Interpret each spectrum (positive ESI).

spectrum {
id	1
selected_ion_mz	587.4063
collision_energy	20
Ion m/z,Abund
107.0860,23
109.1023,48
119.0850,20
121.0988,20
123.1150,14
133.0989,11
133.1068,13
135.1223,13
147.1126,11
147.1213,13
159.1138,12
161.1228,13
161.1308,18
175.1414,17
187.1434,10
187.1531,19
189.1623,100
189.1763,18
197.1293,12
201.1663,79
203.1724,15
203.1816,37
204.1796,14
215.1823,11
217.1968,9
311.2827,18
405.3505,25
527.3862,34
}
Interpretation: Neutral losses: C2H4O2 to 527.3862. By mass alone: 109.1023 C8H13+, 107.0860 C8H11+. Formula: undetermined. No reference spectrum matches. RT 3.0 min.

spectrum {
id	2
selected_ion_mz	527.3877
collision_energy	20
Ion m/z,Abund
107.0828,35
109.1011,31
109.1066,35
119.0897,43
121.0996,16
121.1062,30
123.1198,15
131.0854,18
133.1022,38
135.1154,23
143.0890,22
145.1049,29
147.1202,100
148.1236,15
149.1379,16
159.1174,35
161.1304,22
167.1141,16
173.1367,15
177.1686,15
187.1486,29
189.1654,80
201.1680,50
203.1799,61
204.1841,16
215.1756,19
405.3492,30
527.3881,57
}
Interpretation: By mass alone: 159.1174 C12H15+, 133.1022 C10H13+, 131.0854 C10H11+, 109.1011 C8H13+. Formula: undetermined. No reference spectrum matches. RT 3.0 min.

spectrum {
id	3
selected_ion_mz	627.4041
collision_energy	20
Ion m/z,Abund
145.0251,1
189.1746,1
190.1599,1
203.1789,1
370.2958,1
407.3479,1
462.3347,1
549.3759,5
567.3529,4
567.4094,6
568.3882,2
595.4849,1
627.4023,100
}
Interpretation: Ion formula C39H56NaO5+; adduct and structure open. This ion alone may not settle the call. RT 3.0 min.

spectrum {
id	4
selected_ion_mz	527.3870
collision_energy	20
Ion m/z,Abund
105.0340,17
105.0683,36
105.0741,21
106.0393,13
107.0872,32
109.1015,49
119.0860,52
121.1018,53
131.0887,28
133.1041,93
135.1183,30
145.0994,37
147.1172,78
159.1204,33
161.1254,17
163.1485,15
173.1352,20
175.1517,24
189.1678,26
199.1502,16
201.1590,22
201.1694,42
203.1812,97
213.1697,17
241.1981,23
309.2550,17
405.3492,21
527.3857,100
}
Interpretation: By mass alone: 163.1485 C12H19+, 147.1172 C11H15+, 121.1018 C9H13+, 119.0860 C9H11+, 109.1015 C8H13+. Formula: undetermined. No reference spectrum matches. RT 3.0 min.

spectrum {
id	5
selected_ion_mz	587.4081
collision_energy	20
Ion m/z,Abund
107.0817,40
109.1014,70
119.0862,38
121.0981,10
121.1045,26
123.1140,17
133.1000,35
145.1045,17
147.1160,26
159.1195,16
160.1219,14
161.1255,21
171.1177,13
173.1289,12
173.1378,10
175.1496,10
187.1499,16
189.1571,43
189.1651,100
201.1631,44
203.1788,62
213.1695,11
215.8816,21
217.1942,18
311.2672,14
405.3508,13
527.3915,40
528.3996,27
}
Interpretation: Neutral losses: C2H4O2 to 527.3915. By mass alone: 171.1177 C13H15+, 119.0862 C9H11+, 109.1014 C8H13+. Formula: undetermined. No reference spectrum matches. RT 3.0 min.

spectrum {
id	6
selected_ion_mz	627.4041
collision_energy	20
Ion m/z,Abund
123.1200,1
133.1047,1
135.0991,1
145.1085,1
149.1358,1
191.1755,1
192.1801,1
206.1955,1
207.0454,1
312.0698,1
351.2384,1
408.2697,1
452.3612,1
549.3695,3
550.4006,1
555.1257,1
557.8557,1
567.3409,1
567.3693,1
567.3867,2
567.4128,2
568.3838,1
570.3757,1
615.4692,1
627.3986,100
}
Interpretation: Ion formula C39H56NaO5+; adduct and structure open. This ion alone may not settle the call. RT 3.0 min.

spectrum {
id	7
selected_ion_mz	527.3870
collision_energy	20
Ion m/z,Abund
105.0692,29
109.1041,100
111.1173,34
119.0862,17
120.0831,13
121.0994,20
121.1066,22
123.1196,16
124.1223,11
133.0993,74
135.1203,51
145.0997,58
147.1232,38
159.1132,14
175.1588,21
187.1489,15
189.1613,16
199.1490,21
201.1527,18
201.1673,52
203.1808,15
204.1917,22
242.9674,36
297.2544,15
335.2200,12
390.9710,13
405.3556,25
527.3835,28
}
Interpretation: By mass alone: 147.1232 C5H15N4O+, 119.0862 C9H11+, 111.1173 C8H15+. Formula: undetermined. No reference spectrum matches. RT 3.0 min.

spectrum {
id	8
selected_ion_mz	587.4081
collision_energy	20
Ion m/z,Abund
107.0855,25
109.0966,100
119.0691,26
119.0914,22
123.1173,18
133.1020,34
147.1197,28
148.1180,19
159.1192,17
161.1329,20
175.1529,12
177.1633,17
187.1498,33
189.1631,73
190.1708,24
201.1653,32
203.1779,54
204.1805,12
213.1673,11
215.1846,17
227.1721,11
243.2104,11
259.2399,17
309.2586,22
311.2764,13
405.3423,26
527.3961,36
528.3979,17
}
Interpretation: By mass alone: 161.1329 C12H17+, 133.1020 C10H13+, 123.1173 C9H15+, 119.0691 C5H11O3+, 107.0855 C8H11+. Formula: undetermined. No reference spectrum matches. RT 3.0 min.

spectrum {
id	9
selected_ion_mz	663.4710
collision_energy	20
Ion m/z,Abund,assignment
108.0847,21,
111.1192,37,
133.1107,26,
135.1187,15,
145.0989,15,
149.1257,17,
159.1131,19,C7H15N2O2+
189.1137,19,C12H15NO+•
189.1677,14,
201.1712,32,
203.1723,100,
203.1838,30,
205.1317,22,
213.1000,16,C10H15NO4+•
215.1742,17,C11H23N2O2+
217.1995,49,
349.2789,16,C25H35N+•
405.3725,22,C27H49O2+
406.3334,24,C25H44NO3+
527.3806,76,C32H51N2O4+
527.4142,37,C37H53NO+•
528.4080,17,
529.4295,14,C37H55NO+•
570.4070,19,
610.4247,37,C41H56NO3+ (loss of 2 H2O + NH3)
}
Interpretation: Ion formula C41H63N2O5+; adduct and structure open. This ion alone may not settle the call. RT 3.0 min.

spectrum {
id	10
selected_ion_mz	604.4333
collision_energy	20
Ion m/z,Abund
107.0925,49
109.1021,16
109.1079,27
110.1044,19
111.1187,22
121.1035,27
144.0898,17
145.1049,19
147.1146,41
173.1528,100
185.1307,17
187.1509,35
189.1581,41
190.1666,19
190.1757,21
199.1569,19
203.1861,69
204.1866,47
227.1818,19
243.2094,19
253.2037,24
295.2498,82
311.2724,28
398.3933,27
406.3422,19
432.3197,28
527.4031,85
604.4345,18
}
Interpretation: Ion formula C39H58NO4+; adduct and structure open. This ion alone may not settle the call. RT 3.0 min.

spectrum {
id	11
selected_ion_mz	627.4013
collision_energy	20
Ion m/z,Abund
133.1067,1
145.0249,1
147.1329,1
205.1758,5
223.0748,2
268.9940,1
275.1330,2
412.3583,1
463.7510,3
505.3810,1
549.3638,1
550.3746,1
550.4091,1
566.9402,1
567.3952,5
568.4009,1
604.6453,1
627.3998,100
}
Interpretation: Ion formula C39H56NaO5+; adduct and structure open. This ion alone may not settle the call. RT 3.0 min.

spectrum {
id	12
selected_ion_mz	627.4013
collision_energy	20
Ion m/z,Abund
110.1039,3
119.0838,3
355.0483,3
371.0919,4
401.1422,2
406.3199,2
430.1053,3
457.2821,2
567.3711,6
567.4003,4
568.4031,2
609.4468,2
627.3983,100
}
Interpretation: Ion formula C39H56NaO5+; adduct and structure open. This ion alone may not settle the call. RT 3.0 min.

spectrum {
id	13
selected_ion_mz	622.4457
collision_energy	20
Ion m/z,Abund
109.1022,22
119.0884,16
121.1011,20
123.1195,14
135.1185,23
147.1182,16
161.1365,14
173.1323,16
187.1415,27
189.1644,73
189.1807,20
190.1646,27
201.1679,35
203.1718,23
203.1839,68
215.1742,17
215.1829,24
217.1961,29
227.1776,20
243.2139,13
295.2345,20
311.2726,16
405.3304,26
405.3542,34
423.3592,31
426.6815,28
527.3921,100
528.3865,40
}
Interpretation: By mass alone: 173.1323 C13H17+, 121.1011 C9H13+, 109.1022 C8H13+. Formula: undetermined. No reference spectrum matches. RT 3.0 min.

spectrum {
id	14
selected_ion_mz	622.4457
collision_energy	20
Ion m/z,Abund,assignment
107.0859,18,C8H11+
109.1027,39,
119.1608,11,
121.1030,15,
133.1037,30,
147.1170,20,C11H15+
147.1273,10,
159.1185,14,
161.1342,25,
175.1467,18,
187.1516,40,
188.1535,9,
189.1556,35,
189.1678,100,
189.1910,16,
201.1587,10,
201.1717,37,
203.1797,49,C15H23+
204.1862,19,C15H24+•
215.1823,20,
217.1967,16,C16H25+
405.3411,27,C29H43N+•
405.3537,58,C30H45+
406.3584,30,C30H46+•
527.3763,35,
527.3918,59,C37H51O2+ (loss of C2H9NO3)
528.4001,33,C37H52O2+•
529.4034,12,
}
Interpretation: Ion formula probably C39H60NO5+. RT 3.0 min.

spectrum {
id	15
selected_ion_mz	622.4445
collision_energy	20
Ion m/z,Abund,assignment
107.0855,12,C8H11+
109.0984,23,
109.1072,8,
119.0879,8,
121.0943,17,
133.1016,15,C10H13+
163.1582,8,
189.1611,29,
189.1708,30,
189.1783,10,
191.1703,11,
191.1811,10,
201.1630,25,C15H21+
202.1658,9,
203.1812,10,
213.1698,12,
215.1790,17,C16H23+
215.1881,10,
217.1982,9,
245.1889,17,C17H25O+
394.2397,8,C25H32NO3+
405.3500,49,C30H45+
406.3431,9,
424.3113,8,
465.3420,29,C27H47NO5+•
527.3874,100,C37H51O2+ (loss of C2H9NO3)
528.3997,24,C37H52O2+•
622.4460,22,C39H60NO5+ precursor
}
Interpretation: Ion formula probably C39H60NO5+. RT 3.1 min.

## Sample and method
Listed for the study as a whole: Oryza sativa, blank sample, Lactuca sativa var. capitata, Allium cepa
Mass spectrometer: Waters Xevo G2 Q-Tof
Sample metadata: organism: Cucurbita maxima; tissue: seed
Project: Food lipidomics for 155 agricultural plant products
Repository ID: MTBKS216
